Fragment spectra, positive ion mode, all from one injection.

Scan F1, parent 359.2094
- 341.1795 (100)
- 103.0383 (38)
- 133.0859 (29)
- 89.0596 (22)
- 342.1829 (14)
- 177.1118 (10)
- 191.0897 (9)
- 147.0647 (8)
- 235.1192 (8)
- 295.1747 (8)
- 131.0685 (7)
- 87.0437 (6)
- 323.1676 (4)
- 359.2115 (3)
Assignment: Probably not a sample metabolite as such: magnesium adduct ion, MgC17H35O4S+. RT = 149 s

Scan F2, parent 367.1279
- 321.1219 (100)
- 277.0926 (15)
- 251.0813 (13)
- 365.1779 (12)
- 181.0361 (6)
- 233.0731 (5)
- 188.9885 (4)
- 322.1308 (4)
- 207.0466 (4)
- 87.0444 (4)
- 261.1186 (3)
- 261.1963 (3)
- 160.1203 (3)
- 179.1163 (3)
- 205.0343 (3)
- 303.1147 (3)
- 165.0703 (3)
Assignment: Ion formula probably C20H19N2O5+. RT = 137 s.
Peaks: 251.0813 C15H11N2O2+; 277.0926 C14H15NO5+•; 321.1219 C19H17N2O3+

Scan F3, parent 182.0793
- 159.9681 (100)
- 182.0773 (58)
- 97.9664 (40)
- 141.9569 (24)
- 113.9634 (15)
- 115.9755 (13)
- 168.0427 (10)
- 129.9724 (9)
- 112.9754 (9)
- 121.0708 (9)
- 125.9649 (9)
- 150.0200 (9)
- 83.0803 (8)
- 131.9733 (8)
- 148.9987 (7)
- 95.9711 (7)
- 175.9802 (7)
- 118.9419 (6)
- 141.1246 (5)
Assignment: Likely inorganic or metal-containing ion. RT = 56 s

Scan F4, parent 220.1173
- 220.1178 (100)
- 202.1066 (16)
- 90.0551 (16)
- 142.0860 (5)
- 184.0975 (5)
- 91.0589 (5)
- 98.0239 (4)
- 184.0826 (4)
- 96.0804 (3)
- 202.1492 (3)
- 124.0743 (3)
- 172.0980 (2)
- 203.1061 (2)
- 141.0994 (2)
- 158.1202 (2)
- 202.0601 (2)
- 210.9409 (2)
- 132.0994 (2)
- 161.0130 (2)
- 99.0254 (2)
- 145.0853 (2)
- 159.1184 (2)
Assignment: Likely pantothenic acid, CC(C)(CO)C(O)C(=O)NCCC(=O)O (C9H17NO5, [M+H]+). Class: Organooxygen compounds. A better scan would help confirm this. RT = 75 s.
Structure candidates for C9H17NO5 [M+H]+, most likely first: pantothenic acid, CC(C)(CO)C(O)C(=O)NCCC(=O)O (86%); other (14%)
Peaks: 90.0551 C3H8NO2+; 96.0804 C6H10N+; 98.0239 C4H4NO2+; 142.0860 C7H12NO2+; 145.0853 C7H13O3+; 184.0975 C9H14NO3+; 202.1066 C9H16NO4+; 220.1178 C9H18NO5+ precursor

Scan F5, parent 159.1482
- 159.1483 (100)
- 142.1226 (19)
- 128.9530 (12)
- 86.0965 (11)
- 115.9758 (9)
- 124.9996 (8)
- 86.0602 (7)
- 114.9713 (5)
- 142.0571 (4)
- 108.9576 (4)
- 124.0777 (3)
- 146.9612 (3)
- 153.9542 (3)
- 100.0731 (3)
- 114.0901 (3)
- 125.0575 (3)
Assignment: Ion formula probably C8H19N2O+. RT = 34 s

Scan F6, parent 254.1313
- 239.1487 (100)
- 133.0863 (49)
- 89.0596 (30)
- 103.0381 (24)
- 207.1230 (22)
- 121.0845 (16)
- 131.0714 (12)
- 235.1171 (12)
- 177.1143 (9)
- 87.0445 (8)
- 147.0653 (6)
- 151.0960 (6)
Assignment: Unassigned. RT = 126 s

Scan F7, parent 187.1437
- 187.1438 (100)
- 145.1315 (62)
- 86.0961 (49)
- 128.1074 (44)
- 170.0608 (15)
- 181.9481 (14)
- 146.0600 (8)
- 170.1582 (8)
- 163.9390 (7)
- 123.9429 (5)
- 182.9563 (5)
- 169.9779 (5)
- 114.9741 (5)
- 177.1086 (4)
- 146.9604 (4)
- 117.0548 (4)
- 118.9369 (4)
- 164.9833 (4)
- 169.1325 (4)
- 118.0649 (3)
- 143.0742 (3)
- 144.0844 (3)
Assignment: Ion formula C9H19N2O2+; adduct and structure open. A better scan would help confirm this. RT = 110 s

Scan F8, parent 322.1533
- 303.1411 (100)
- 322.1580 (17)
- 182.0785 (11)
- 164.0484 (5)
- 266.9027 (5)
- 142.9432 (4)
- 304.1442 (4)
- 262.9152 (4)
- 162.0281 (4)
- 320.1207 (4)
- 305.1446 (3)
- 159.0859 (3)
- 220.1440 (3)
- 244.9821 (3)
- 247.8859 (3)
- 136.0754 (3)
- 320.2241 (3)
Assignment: Ion formula probably C19H20N3O2+. A better scan would help confirm this. RT = 131 s

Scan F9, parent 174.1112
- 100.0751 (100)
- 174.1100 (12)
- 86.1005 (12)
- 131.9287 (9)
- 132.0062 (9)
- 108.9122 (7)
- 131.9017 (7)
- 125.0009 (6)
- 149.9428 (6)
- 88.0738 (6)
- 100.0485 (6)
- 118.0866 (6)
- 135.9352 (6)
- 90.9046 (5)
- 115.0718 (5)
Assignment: Ion formula probably C8H16NO3+. A better scan would help confirm this. RT = 110 s.
Peaks: 100.0751 C5H10NO+; 118.0866 C5H12NO2+

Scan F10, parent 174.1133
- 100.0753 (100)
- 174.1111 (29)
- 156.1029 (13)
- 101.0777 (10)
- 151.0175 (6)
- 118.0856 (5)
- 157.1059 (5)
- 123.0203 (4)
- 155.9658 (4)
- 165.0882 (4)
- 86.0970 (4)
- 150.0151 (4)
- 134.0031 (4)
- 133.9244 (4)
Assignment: Likely formula C8H15NO3 ([M+H]+, ion C8H16NO3+). A better scan would help confirm this. RT = 114 s.
Peaks: 86.0970 C5H12N+; 100.0753 C5H10NO+; 118.0856 C5H12NO2+; 174.1111 C8H16NO3+ precursor

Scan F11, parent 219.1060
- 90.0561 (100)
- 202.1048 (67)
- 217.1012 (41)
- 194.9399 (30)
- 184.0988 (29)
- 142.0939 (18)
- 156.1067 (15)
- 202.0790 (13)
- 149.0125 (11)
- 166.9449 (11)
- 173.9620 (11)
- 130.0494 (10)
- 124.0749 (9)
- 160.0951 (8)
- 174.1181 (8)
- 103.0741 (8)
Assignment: Neutral losses: NH3 to 202.0790. RT = 79 s

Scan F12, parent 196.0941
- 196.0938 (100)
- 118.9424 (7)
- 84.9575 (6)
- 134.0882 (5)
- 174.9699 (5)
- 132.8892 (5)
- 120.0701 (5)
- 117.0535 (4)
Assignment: Ion formula probably C8H15NNaO3+. This ion alone may not settle the call. RT = 111 s

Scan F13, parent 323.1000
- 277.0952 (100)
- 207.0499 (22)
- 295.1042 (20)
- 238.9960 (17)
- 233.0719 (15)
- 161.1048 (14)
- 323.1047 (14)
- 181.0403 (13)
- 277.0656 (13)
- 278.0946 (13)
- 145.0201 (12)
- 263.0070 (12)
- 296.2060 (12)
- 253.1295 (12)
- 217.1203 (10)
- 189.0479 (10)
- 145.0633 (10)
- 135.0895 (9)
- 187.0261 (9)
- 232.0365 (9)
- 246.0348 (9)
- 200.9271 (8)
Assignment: Ion formula probably C11H20N2O7P+. A better scan would help confirm this. RT = 124 s.
Structure candidates for C11H19N2O7P [M+H]+, most likely first: CC(C)(C)c1onc(OCP(=O)(O)O)c1CC(N)C(=O)O (31%); other (69%)
Peaks: 187.0261 C6H8N2O3P+; 232.0365 C8H11NO5P+; 277.0952 C10H18N2O5P+; 295.1042 C10H20N2O6P+

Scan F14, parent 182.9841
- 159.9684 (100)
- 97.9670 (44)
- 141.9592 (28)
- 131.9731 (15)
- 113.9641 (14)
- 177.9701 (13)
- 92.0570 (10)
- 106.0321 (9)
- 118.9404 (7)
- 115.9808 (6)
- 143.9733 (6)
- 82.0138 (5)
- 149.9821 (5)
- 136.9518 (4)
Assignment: Likely inorganic or metal-containing ion. RT = 42 s

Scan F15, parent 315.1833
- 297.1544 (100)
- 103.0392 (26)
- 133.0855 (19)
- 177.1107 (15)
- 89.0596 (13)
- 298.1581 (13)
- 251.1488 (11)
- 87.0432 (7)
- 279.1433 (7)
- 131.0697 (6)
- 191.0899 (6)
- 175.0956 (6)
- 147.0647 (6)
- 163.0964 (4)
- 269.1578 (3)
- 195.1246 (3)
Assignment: Probably not a sample metabolite as such: magnesium adduct ion, MgC15H31O3S+. RT = 140 s

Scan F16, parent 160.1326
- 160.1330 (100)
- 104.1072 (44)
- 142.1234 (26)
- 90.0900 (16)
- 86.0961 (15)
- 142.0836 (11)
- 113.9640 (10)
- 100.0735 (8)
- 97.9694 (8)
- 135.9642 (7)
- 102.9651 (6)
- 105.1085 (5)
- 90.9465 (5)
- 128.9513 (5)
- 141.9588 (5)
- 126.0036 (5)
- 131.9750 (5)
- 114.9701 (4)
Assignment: Ion formula C8H18NO2+; adduct and structure open. RT = 116 s

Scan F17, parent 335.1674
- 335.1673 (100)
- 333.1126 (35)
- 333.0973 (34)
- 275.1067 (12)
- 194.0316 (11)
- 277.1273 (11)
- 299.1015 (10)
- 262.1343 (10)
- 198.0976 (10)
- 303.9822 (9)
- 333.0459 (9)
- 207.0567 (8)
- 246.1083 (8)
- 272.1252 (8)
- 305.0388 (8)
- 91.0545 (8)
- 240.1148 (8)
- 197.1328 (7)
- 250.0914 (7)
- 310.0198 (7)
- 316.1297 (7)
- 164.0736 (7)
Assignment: Small ions: 91.0545 C7H7+. Possible markers: 91.0545 (benzyl or tropylium). RT = 143 s

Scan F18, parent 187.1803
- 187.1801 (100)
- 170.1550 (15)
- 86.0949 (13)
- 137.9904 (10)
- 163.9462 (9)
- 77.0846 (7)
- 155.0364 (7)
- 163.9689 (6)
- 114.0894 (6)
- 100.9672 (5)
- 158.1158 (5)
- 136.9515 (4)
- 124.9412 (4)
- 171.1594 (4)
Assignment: Likely formula C10H22N2O ([M+H]+, ion C10H23N2O+). RT = 128 s

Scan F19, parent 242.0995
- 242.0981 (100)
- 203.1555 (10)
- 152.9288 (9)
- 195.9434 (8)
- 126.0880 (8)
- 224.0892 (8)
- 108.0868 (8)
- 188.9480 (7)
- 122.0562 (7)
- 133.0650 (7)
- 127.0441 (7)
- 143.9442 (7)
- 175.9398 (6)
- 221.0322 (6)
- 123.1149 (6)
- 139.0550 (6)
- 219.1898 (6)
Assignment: Ion formula C9H17NNaO5+; adduct and structure open. This ion alone may not settle the call. RT = 68 s

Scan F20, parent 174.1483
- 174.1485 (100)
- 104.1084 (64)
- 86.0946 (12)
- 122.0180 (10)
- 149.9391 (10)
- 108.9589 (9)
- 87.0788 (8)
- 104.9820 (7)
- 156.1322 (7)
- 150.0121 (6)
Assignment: Ion formula probably C9H20NO2+. RT = 144 s

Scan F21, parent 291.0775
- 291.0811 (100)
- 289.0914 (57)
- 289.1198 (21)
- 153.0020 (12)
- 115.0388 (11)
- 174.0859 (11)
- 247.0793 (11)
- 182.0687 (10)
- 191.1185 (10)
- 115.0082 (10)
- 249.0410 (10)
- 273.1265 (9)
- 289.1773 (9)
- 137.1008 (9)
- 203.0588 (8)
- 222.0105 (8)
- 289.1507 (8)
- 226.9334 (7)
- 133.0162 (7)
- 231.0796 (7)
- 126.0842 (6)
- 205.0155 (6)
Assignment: No confident match or formula. RT = 126 s

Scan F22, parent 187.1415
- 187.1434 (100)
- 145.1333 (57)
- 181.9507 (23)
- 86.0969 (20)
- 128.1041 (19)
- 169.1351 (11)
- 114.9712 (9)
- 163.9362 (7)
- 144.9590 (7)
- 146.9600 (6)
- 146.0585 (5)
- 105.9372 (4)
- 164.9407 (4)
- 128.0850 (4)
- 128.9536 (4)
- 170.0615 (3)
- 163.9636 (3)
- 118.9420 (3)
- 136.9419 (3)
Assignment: [M+H]+ of C9H18N2O2; a weak lead is N-(5-acetamidopentyl)acetamide, CC(=O)NCCCCCNC(C)=O or something close to it. RT = 108 s

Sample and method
Species: Homo sapiens
MS platform: maXis impact HD
Study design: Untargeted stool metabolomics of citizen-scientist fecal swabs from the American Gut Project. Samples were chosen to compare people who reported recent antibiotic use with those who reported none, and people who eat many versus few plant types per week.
Extract: 90% ethanol-water
Method: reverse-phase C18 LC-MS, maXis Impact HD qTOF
Material: stool (fecal swab)
Study: American Gut Phase 1 - Metabolomics
